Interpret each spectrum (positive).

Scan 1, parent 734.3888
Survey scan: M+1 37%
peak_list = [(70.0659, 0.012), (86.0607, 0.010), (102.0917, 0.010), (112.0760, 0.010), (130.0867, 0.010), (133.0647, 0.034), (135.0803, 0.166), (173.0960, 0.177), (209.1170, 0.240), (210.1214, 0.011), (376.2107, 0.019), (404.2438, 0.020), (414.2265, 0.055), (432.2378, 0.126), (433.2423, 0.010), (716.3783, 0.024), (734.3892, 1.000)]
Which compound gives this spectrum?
By mass alone: 135.0803 C9H11O+, 133.0647 C9H9O+. Candidate ion formulas, none certain: C34H60N3O12S+ (score 0.33, explains 97%). Eluted at 679 s. Energy setting: 30.

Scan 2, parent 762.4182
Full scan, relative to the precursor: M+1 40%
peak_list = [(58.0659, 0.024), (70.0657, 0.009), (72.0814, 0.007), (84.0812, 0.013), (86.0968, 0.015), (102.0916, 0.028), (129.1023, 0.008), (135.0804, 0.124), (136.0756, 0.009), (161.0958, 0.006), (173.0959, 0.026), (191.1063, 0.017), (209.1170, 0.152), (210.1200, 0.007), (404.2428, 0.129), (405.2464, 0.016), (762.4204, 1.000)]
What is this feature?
By mass alone: 136.0756 C8H10NO+, 135.0804 C9H11O+, 129.1023 C6H13N2O+, 102.0916 C5H12NO+, 86.0968 C5H12N+, 84.0812 C5H10N+, 70.0657 C4H8N+. Eluted at 682 s. Energy setting: 30.

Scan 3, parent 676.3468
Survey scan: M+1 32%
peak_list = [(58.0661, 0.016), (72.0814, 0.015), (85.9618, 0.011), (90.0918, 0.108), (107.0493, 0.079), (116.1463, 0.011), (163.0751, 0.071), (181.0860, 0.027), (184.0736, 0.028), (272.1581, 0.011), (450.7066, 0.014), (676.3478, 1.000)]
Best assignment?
By mass alone: 107.0493 C7H7O+, 90.0918 C4H12NO+, 72.0814 C4H10N+. Eluted at 689 s. Energy setting: 30.

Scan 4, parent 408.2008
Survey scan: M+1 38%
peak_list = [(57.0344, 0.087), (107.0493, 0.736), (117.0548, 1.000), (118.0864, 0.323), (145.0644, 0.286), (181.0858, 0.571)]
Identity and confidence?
Ion formula probably C21H30NO7+. Eluted at 678 s. Energy setting: 30.
Assigned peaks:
57.0344: C3H5O+
107.0493: C7H7O+
117.0548: C5H9O3+
118.0864: C5H12NO2+
145.0644: C10H9O+
181.0858: C10H13O3+

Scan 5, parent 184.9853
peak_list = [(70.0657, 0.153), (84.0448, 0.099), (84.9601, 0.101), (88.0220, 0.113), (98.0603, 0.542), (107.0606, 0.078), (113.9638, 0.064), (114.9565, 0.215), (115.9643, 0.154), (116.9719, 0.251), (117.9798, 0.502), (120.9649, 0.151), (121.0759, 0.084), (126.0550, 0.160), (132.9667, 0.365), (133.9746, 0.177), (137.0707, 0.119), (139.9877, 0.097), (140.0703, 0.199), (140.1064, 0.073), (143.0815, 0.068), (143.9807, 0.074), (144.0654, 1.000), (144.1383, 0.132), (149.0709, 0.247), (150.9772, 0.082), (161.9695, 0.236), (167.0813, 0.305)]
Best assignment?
Reads as inorganic or metal-containing ion. A better scan would help confirm this. The spectrum may be mixed. Eluted at 691 s. Energy setting: 30.

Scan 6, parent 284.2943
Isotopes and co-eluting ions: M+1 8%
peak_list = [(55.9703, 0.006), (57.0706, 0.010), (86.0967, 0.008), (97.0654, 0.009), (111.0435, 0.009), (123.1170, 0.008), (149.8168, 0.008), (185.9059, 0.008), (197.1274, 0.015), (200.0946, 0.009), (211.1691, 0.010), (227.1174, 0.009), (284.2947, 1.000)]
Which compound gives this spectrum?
Ion formula probably C18H38NO+. Eluted at 691 s. Energy setting: 30.

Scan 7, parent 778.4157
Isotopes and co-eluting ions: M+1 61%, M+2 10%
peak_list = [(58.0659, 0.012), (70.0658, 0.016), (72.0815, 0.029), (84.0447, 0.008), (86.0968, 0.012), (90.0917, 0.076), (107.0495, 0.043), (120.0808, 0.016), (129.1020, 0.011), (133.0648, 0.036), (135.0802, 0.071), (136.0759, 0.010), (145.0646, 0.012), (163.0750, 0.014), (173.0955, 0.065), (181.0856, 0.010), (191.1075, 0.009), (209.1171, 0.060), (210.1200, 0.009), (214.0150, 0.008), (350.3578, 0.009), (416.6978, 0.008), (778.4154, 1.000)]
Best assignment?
By mass alone: 136.0759 C8H10NO+, 129.1020 C6H13N2O+, 120.0808 C8H10N+, 107.0495 C7H7O+, 90.0917 C4H12NO+, 86.0968 C5H12N+, 84.0447 C4H6NO+, 70.0658 C4H8N+. Often a marker: 120.0808 (phenylalanine immonium), 86.0968 (leucine or isoleucine immonium), 70.0658 (proline immonium); isomers are possible. Eluted at 676 s. Energy setting: 30.

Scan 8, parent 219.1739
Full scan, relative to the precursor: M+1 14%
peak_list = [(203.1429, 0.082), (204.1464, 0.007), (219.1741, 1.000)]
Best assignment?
Ion formula C15H23O+; adduct and structure open. A better scan would help confirm this. Eluted at 684 s. Energy setting: 30.
Assigned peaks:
203.1429: C14H19O+
219.1741: C15H23O+ (precursor)

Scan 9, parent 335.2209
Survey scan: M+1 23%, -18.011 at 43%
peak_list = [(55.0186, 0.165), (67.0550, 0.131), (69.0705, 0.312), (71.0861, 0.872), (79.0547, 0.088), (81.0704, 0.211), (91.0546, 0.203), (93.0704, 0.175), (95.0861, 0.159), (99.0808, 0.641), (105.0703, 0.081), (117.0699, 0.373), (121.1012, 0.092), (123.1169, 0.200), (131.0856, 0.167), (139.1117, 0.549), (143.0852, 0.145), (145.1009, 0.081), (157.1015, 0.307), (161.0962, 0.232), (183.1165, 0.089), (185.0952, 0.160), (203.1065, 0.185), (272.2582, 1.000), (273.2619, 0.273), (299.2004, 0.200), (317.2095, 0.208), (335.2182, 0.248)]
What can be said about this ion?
Ion formula C20H31O4+; adduct and structure open. Eluted at 690 s. Energy setting: 30.
Assigned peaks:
55.0186: C3H3O+
67.0550: C5H7+
69.0705: C5H9+
71.0861: C5H11+
79.0547: C6H7+
81.0704: C6H9+
91.0546: C7H7+
93.0704: C7H9+
95.0861: C7H11+
99.0808: C6H11O+
105.0703: C8H9+
117.0699: C9H9+
121.1012: C9H13+
123.1169: C9H15+
131.0856: C10H11+
139.1117: C9H15O+
143.0852: C11H11+
145.1009: C11H13+
157.1015: C12H13+
161.0962: C11H13O+
183.1165: C14H15+
203.1065: C13H15O2+
299.2004: C20H27O2+

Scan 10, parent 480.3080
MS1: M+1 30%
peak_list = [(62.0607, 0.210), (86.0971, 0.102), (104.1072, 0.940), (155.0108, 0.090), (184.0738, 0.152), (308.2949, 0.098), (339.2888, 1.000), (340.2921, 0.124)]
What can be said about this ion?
Ion formula C23H47NO7P+; adduct and structure open. Likely class: Glycerophospholipids. Eluted at 682 s. Energy setting: 30.
Assigned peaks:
62.0607: C2H8NO+
86.0971: C5H12N+
104.1072: C5H14NO+
155.0108: C3H8O5P+
184.0738: C5H15NO4P+
308.2949: C20H38NO+

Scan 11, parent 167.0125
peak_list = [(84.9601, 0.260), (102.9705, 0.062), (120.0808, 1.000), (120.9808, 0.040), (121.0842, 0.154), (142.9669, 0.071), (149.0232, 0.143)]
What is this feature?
No annotation. The spectrum may be mixed. Eluted at 683 s. Energy setting: 30.

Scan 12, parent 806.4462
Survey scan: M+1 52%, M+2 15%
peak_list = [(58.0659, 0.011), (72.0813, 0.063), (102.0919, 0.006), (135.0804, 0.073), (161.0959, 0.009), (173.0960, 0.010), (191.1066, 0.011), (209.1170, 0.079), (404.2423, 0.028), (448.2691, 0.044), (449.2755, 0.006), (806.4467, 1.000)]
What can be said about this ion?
By mass alone: 135.0804 C9H11O+, 102.0919 C5H12NO+, 72.0813 C4H10N+. Eluted at 678 s. Energy setting: 30.

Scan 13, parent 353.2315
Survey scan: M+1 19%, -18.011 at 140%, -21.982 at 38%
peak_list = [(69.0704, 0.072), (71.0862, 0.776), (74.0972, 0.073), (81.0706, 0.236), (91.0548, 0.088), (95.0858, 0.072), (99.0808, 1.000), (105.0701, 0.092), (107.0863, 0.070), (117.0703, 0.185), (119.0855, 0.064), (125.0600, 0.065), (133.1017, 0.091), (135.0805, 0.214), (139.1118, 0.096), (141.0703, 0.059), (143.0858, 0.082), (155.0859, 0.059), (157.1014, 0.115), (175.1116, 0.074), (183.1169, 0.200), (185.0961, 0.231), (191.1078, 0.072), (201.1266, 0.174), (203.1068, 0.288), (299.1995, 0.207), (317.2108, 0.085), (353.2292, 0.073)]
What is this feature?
Likely formula C20H32O5 ([M+H]+, ion C20H33O5+). Eluted at 688 s. Energy setting: 30.
Candidates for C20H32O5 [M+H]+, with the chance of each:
13,14-dihydro-15-keto Prostaglandin E2, CCCCCC(=O)CCC1C(O)CC(=O)C1CC=CCCCC(=O)O 30%
not listed 70%
Assigned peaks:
69.0704: C5H9+
71.0862: C5H11+
81.0706: C6H9+
91.0548: C7H7+
95.0858: C7H11+
99.0808: C6H11O+
105.0701: C8H9+
107.0863: C8H11+
117.0703: C9H9+
119.0855: C9H11+
125.0600: C7H9O2+
133.1017: C10H13+
135.0805: C9H11O+
139.1118: C9H15O+
141.0703: C11H9+
143.0858: C11H11+
155.0859: C12H11+
157.1014: C12H13+
175.1116: C12H15O+
183.1169: C14H15+
185.0961: C13H13O+
191.1078: C12H15O2+
317.2108: C20H29O3+
353.2292: C20H33O5+ (precursor)

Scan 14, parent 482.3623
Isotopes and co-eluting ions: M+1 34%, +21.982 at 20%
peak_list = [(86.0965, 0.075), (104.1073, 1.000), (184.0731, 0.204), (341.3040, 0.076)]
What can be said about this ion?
Probably LPC O-16:0, C24H52NO6P, as [M+H]+. Eluted at 689 s. Energy setting: 30.
Assigned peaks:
86.0965: C5H12N+
104.1073: C5H14NO+
184.0731: C5H15NO4P+

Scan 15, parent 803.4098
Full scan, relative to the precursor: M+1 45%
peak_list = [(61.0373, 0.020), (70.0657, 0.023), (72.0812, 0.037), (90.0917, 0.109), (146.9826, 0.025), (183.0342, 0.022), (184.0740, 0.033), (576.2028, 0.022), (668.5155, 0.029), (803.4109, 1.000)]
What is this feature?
By mass alone: 90.0917 C4H12NO+, 72.0812 C4H10N+, 70.0657 C4H8N+. Often a marker: 70.0657 (proline immonium); isomers are possible. Eluted at 678 s. Energy setting: 30.

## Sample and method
Organism or sample type: Mus musculus
Acquired on: Thermo Q Exactive Orbitrap
Study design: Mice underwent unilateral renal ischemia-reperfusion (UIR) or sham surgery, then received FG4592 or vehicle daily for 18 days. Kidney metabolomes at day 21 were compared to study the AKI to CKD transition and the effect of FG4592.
Material: kidney
Treatment: unilateral ischemia-reperfusion (UIR)
Method: positive mode
Time: day 21 after surgery
Strain: C57BL/6
Data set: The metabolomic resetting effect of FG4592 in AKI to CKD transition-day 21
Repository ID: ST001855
